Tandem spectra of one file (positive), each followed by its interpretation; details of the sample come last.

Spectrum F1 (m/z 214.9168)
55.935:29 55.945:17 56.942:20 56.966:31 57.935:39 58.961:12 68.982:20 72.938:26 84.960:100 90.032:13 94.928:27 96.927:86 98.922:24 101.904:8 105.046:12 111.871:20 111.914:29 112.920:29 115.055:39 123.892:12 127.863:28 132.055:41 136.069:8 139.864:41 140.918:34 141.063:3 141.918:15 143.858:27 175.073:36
Reads as inorganic or metal-containing ion. Estimated probability 0.65. Eluted at 899 s.

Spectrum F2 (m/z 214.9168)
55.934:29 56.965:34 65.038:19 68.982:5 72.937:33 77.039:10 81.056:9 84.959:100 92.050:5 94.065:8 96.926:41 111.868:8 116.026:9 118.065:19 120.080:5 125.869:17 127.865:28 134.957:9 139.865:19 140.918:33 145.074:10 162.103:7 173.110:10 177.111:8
Reads as inorganic or metal-containing ion. Estimated probability 0.65. Eluted at 897 s.

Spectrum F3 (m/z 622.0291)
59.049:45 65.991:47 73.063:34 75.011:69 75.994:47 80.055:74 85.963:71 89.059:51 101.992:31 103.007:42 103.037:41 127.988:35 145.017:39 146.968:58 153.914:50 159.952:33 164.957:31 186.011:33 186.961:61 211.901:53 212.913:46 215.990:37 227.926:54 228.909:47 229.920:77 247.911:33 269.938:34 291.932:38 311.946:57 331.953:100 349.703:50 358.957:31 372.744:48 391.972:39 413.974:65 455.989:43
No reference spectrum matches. Formula: undetermined. Small ions: 89.059 C4H9O2+, 59.049 C3H7O+. Eluted at 899 s.

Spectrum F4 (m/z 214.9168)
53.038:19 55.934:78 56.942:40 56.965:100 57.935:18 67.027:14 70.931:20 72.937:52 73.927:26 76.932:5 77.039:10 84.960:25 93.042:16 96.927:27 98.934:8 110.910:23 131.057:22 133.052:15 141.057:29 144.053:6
Reads as inorganic or metal-containing ion. Estimated probability 0.65. Eluted at 897 s.

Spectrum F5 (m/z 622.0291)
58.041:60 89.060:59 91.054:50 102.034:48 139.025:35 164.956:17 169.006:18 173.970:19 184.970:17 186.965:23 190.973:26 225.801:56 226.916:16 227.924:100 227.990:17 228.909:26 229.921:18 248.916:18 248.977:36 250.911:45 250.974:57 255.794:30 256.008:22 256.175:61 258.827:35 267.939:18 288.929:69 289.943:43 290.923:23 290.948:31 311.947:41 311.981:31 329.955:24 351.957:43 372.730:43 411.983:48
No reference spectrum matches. Formula: undetermined. Small ions: 102.034 C7H4N+, 91.054 C7H7+, 89.060 C4H9O2+. Eluted at 898 s.

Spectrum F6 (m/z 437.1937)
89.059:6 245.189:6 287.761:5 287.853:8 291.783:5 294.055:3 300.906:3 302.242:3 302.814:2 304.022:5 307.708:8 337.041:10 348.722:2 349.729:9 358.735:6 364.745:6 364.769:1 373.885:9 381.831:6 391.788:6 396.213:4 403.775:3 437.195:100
Best ion formula, uncertain: C24H30NaO6+. A better scan would help confirm this. Eluted at 895 s.

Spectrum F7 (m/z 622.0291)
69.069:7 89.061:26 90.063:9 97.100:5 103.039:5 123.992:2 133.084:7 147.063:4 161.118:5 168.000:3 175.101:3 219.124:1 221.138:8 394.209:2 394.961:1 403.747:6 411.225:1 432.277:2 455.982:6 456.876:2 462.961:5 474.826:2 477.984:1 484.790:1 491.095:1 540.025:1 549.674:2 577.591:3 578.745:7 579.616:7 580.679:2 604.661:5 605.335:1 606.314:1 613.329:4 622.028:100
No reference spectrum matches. Formula: undetermined. Small ions: 161.118 C8H17O3+, 103.039 C4H7O3+, 69.069 C5H9+. Eluted at 899 s.

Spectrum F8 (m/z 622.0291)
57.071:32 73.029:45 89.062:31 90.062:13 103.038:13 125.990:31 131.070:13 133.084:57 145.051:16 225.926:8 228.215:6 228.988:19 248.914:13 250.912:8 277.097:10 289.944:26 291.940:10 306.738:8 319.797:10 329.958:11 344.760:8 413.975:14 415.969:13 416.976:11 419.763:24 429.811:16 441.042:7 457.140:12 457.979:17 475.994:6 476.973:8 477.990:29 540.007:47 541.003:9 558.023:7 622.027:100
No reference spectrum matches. Formula: undetermined. Small ions: 103.038 C4H7O3+, 73.029 C3H5O2+. Eluted at 899 s.

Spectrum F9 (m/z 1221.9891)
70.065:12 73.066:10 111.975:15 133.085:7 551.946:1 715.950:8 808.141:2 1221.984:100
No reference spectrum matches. Formula: undetermined. Small ions: 73.066 C4H9O+, 70.065 C4H8N+. Eluted at 898 s.

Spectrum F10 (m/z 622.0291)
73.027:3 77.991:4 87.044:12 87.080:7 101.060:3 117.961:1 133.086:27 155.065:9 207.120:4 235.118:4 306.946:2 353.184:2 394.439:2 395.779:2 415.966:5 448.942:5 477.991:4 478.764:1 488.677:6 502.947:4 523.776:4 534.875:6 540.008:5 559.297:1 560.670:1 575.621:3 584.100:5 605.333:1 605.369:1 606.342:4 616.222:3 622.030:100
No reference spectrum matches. Formula: undetermined. Small ions: 133.086 C6H13O3+, 101.060 C5H9O2+, 87.044 C4H7O2+. Eluted at 900 s.

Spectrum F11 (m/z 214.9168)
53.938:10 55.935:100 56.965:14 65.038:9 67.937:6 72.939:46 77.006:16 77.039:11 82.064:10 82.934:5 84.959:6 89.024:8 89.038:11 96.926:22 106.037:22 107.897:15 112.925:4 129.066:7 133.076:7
Reads as inorganic or metal-containing ion. A better scan would help confirm this. Estimated probability 0.74. Eluted at 899 s.

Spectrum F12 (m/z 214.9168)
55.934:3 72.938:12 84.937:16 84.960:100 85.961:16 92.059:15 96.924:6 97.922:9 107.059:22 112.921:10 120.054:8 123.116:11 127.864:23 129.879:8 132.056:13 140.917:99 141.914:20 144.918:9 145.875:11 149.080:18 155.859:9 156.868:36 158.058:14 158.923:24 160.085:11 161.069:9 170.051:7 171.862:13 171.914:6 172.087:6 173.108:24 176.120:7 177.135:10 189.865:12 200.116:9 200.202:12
Reads as inorganic or metal-containing ion. Estimated probability 0.65. Eluted at 899 s.

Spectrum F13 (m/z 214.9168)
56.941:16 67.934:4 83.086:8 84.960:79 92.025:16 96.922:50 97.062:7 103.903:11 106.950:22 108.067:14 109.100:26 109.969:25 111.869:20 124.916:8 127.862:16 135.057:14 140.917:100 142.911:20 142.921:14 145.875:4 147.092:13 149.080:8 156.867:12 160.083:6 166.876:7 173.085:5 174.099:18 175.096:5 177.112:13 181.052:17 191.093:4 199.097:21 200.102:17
Reads as inorganic or metal-containing ion. A better scan would help confirm this. Estimated probability 0.76. Eluted at 894 s.

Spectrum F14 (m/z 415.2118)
57.033:9[C3H5O+] 77.039:45[C6H5+] 85.029:8[C4H5O2+] 91.054:26[C7H7+] 92.057:14 104.060:12 105.068:5 107.087:21 119.086:100[C9H11+] 120.087:14 121.092:6 133.103:6 140.910:6 142.910:6 145.075:12 151.034:9 156.889:11 177.819:4 181.171:4 183.094:2 184.089:3 208.086:15 223.043:5 229.867:3 239.938:6 300.972:4 304.989:8
Best ion formula, uncertain: C24H31O6+. Estimated probability 0.64. Eluted at 900 s.

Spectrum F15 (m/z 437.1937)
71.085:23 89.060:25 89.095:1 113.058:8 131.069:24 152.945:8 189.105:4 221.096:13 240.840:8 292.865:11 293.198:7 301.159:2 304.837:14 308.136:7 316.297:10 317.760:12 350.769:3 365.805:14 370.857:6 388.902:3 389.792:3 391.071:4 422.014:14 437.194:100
Best ion formula, uncertain: C24H30NaO6+. A better scan would help confirm this. Eluted at 896 s.

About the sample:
MS platform: 6545 Q-TOF LC/MS
This injection: run type: blank; method: Agilent 6545 Q-TOF LC/MS
Project: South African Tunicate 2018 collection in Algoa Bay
